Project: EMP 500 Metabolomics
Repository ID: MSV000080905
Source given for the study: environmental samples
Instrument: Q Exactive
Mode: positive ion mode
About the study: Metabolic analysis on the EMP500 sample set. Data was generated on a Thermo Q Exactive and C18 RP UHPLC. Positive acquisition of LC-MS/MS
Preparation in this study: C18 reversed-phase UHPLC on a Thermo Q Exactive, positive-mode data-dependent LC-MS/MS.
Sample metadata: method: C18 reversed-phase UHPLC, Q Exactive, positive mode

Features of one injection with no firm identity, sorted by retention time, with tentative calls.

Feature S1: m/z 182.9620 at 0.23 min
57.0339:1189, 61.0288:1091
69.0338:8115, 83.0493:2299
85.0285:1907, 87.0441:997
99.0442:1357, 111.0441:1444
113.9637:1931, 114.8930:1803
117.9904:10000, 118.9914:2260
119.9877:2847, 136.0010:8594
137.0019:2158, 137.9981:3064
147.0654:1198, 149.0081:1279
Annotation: No formula scored well. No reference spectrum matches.

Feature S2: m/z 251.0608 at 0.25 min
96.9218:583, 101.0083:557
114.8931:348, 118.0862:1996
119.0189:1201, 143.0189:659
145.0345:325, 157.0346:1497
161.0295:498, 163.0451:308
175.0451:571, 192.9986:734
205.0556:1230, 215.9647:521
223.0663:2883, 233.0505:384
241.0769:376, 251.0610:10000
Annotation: Losses from the precursor: H2O to 233.0505, CO to 223.0663, CH2O2 to 205.0556, C5H8O4 to 119.0189. No formula scored well. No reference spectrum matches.

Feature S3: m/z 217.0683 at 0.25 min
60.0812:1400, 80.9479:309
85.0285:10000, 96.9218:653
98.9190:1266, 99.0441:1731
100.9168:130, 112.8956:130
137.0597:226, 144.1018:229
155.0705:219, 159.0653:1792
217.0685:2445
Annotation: Likely inorganic or metal-containing ion. A better scan would help confirm this. Estimated probability 0.78.

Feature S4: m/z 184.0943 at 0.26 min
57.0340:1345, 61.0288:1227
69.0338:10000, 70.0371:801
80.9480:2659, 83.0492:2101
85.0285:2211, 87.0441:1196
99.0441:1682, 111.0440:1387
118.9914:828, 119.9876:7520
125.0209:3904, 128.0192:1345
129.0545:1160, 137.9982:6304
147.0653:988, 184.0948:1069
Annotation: C7H15NNaO3+; most likely C7H15NO3 as [M+Na]+. No structure assigned. This ion alone may not settle the call. Estimated probability 0.75.
Peak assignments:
  184.0948 precursor
  129.0545 C6H9O3+ (CH6NNa lost)
  125.0209 C4H6NaO3+ (C3H9N lost)
  111.0440 C6H7O2+ (CH8NNaO lost)
  99.0441 C5H7O2+ (C2H8NNaO lost)
  87.0441 C4H7O2+ (C3H8NNaO lost)
  85.0285 C4H5O2+ (C3H10NNaO lost)
  83.0492 C5H7O+ (C2H8NNaO2 lost)
  69.0338 C4H5O+ (C3H10NNaO2 lost)
  61.0288 C2H5O2+ (C5H10NNaO lost)
  57.0340 C3H5O+ (C4H10NNaO2 lost)

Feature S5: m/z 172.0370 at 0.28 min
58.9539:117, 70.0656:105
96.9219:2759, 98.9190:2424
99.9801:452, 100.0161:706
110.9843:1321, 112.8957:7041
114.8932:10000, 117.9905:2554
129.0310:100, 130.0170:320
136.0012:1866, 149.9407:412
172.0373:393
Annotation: Ion formula C5H11KNO3+; adduct and structure open. This ion alone may not settle the call. Much of the strong signal is not assigned to this ion.

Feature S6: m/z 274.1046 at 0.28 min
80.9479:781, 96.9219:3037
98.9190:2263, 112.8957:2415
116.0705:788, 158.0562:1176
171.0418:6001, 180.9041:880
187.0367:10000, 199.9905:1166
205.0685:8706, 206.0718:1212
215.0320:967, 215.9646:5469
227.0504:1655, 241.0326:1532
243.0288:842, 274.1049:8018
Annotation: Small ions: 116.0705 C5H10NO2+. No formula scored well. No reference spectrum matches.

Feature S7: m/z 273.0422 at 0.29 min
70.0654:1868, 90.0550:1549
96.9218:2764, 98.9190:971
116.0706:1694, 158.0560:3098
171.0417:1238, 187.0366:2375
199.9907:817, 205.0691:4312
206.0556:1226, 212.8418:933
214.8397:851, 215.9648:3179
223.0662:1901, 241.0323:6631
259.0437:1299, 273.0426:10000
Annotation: Small ions: 70.0654 C4H8N+. Possible markers: 70.0654 (proline immonium). No formula scored well. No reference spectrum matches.

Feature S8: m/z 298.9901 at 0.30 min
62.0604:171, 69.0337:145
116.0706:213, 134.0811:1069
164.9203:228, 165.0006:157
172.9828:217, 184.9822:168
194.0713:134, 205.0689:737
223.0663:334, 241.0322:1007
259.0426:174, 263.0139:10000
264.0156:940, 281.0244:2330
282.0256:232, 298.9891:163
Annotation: Losses from the precursor: HCl to 263.0139. No formula scored well. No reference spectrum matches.

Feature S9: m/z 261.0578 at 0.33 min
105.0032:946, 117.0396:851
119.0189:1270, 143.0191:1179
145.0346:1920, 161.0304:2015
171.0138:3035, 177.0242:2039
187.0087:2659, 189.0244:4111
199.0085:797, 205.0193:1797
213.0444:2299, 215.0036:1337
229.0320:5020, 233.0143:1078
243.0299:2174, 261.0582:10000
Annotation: Tentative composition C8H14NaO8+. The call may need more than this one scan.

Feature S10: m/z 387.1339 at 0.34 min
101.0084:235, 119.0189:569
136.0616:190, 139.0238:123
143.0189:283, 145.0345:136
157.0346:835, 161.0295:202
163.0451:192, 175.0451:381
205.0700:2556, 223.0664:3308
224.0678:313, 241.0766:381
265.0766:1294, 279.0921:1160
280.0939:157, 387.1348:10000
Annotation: Losses from the precursor: C6H10O4 to 241.0766. No formula scored well. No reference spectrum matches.

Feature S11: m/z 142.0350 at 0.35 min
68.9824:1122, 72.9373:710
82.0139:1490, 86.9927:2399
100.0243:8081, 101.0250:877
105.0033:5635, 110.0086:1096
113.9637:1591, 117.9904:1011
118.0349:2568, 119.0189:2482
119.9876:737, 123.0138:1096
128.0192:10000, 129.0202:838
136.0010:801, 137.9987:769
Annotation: Likely magnesium adduct ion: MgC4H8NO3+. Estimated probability 0.70.

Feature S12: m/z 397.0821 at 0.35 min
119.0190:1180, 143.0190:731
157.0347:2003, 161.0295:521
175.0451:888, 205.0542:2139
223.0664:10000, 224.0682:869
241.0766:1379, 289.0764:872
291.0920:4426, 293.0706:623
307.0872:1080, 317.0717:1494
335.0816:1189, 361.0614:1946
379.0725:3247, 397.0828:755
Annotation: Losses from the precursor: H2O to 379.0725, 2 H2O to 361.0614. Ranked ion formulas (unconfirmed): C15H17N4O7S+ 0.10. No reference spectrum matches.

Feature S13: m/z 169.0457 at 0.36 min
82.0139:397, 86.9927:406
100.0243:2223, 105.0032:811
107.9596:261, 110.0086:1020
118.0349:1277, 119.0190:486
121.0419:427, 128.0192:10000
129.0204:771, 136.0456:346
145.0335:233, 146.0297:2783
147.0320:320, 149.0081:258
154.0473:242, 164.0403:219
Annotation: Likely magnesium adduct ion: MgC5H9N2O3+. Estimated probability 0.93.

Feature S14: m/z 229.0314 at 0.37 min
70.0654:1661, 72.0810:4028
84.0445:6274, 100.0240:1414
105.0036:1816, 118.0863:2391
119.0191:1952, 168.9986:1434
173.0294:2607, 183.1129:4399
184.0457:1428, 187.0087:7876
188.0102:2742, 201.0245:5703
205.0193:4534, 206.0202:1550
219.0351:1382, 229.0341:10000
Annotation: Ranked ion formulas (unconfirmed): C5H13N2O4S2+ 0.22. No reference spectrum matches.

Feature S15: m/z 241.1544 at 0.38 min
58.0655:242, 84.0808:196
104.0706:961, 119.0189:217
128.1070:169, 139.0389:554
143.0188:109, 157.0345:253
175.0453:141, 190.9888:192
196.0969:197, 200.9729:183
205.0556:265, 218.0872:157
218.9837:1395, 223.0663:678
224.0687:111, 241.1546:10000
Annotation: Tentative composition C12H21N2O3+. The call may need more than this one scan.

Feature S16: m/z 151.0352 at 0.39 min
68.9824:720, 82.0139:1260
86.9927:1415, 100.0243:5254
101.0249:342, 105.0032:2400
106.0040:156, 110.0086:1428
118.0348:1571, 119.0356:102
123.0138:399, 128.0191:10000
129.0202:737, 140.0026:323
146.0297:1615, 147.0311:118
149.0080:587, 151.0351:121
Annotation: Likely magnesium adduct ion: MgC5H7N2O2+. Estimated probability 0.79.

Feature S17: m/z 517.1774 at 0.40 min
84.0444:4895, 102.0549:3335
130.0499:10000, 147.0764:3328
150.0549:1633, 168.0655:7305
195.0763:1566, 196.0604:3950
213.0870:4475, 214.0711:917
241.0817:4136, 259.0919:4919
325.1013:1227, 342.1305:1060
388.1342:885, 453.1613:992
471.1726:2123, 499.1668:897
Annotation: Tentative composition C20H29N4O12+. Class: Carboxylic acids and derivatives. Estimated probability 0.80.
Peak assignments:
  499.1668 C20H27N4O11+ (H2O lost)
  471.1726 C19H27N4O10+ (CH2O2 lost)
  453.1613 C19H25N4O9+ (CH2O2 + H2O lost)
  388.1342 C15H22N3O9+ (C5H7NO3 lost)
  342.1305 C14H20N3O7+ (C6H9NO5 lost)
  259.0919 C10H15N2O6+
  241.0817 C10H13N2O5+
  214.0711 C9H12NO5+
  213.0870 C9H13N2O4+
  196.0604 C9H10NO4+
  195.0763 C9H11N2O3+
  168.0655 C8H10NO3+
  150.0549 C8H8NO2+
  147.0764 C5H11N2O3+
  130.0499 C5H8NO3+
  102.0549 C4H8NO2+
  84.0444 C4H6NO+

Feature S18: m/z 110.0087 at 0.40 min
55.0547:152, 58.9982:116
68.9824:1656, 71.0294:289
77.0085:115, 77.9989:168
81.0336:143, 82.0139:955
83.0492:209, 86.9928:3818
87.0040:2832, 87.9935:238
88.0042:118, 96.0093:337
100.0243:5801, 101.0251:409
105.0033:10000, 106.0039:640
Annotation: Likely magnesium adduct ion: MgC3H4NO2+. Estimated probability 0.96.

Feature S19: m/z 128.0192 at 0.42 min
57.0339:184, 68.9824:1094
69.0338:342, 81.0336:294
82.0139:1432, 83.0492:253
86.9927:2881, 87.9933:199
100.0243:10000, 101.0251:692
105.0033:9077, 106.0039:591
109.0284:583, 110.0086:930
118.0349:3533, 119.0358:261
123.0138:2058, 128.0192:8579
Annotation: Likely magnesium adduct ion: MgC3H6NO3+. Estimated probability 0.73.

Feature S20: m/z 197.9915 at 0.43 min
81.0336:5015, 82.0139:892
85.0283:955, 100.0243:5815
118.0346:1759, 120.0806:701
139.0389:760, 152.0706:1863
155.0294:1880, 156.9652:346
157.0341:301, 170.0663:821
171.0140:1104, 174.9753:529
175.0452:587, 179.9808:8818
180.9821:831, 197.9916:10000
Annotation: Losses from the precursor: H2O to 179.9808, SO3 to 118.0346. No formula scored well. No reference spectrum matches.

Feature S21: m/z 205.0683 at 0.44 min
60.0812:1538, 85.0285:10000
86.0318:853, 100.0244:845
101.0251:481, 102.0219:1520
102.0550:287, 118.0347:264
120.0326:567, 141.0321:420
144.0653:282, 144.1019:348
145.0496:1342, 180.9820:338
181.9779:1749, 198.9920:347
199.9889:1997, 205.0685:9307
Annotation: [M+Na]+ of C6H14O6; probably Mannitol, OCC(O)C(O)C(O)C(O)CO or a near isomer. A better scan would help confirm this. Estimated probability 0.83.
Structure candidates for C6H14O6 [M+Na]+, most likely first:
  Mannitol, OCC(O)C(O)C(O)C(O)CO: 0.83
  none of these: 0.17
Peak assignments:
  205.0685 precursor
  145.0496 C6H9O4+ (H5NaO2 lost)
  85.0285 C4H5O2+ (C2H9NaO4 lost)

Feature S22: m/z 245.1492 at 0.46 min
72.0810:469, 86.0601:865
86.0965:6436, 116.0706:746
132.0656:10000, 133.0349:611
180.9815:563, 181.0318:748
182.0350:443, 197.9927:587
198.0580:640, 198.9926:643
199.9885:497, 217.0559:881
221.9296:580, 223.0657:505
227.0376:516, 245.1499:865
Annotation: Tentative composition C11H21N2O4+. The call may need more than this one scan. Estimated probability 0.65.
Structure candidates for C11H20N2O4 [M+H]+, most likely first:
  hexanoylglutamine, CCCCCC(=O)NC(CCC(N)=O)C(=O)O: 0.22
  none of these: 0.78
Peak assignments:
  245.1499 precursor
  132.0656 C5H10NO3+ (C6H11NO lost)
  116.0706 C5H10NO2+ (C6H11NO2 lost)
  86.0965 C5H12N+ (C6H9NO4 lost)
  86.0601 C4H8NO+ (C7H13NO3 lost)
  72.0810 C4H10N+ (C7H11NO4 lost)

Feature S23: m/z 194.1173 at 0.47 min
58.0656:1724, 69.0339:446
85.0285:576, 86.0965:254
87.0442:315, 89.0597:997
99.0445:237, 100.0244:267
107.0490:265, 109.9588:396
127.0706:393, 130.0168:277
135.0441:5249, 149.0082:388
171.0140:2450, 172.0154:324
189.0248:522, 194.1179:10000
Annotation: C11H16NO2+; most likely C11H15NO2 as [M+H]+. No structure assigned. Estimated probability 0.81.
Peak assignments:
  194.1179 precursor
  135.0441 C8H7O2+ (C3H9N lost)
  107.0490 C7H7O+ (C4H9NO lost)
  99.0445 C5H7O2+ (C6H9N lost)
  87.0442 C4H7O2+ (C7H9N lost)
  86.0965 C5H12N+ (C6H4O2 lost)
  85.0285 C4H5O2+ (C7H11N lost)
  69.0339 C4H5O+ (C7H11NO lost)
  58.0656 C3H8N+ (C8H8O2 lost)

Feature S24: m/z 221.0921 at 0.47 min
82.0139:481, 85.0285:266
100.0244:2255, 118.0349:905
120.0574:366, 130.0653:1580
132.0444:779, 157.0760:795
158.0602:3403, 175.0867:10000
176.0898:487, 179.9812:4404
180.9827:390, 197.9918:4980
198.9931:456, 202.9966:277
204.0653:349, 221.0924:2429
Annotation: C11H13N2O3+; most likely C11H12N2O3 as [M+H]+. No structure assigned. Estimated probability 0.85.
Structure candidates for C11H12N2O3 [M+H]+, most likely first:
  Oxindolylalanine, NC(CC1C(=O)Nc2ccccc21)C(=O)O: 0.44
  O=C(O)C1CC2c3ccccc3NOC2N1: 0.07
  O=C(O)C1CC2c3ccccc3NC2N1O: 0.06
  none of these: 0.43
Peak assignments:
  221.0924 precursor
  175.0867 C10H11N2O+ (CH2O2 lost)
  158.0602 C10H8NO+ (CH5NO2 lost)
  157.0760 C10H9N2+ (CH2O2 + H2O lost)
  132.0444 C8H6NO+ (C3H7NO2 lost)
  130.0653 C9H8N+ (C2H5NO3 lost)

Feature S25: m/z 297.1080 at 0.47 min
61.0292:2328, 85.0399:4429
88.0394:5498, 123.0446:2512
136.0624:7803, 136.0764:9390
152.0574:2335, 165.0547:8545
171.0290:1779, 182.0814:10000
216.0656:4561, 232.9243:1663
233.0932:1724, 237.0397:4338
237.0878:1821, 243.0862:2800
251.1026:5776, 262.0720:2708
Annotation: [M+H]+ of C13H16N2O6; probably Aspartyltyrosine, NC(CC(=O)O)C(=O)NC(Cc1ccc(O)cc1)C(=O)O or a near isomer. Class: Carboxylic acids and derivatives. Estimated probability 0.79.
Structure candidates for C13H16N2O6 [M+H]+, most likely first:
  Aspartyltyrosine, NC(CC(=O)O)C(=O)NC(Cc1ccc(O)cc1)C(=O)O: 0.79
  none of these: 0.21
Peak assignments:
  262.0720 C13H12NO5+ (H2O + NH3 lost)
  251.1026 C12H15N2O4+ (CH2O2 lost)
  243.0862 C11H15O6+ (C2H2N2 lost)
  237.0878 C11H13N2O4+ (C2H4O2 lost)
  237.0397 C11H9O6+ (C2H8N2 lost)
  233.0932 C12H13N2O3+ (CH2O2 + H2O lost)
  216.0656 C12H10NO3+ (CH7NO3 lost)
  182.0814 C9H12NO3+ (C4H5NO3 lost)
  171.0290 C7H7O5+ (C6H10N2O lost)
  165.0547 C9H9O3+ (C4H8N2O3 lost)
  152.0574 C7H8N2O2+•
  136.0764 C8H10NO+ (C5H7NO5 lost)
  136.0624 C7H8N2O+•
  123.0446 C7H7O2+ (C6H10N2O4 lost)
  88.0394 C3H6NO2+
  85.0399 C3H5N2O+
  61.0292 C2H5O2+
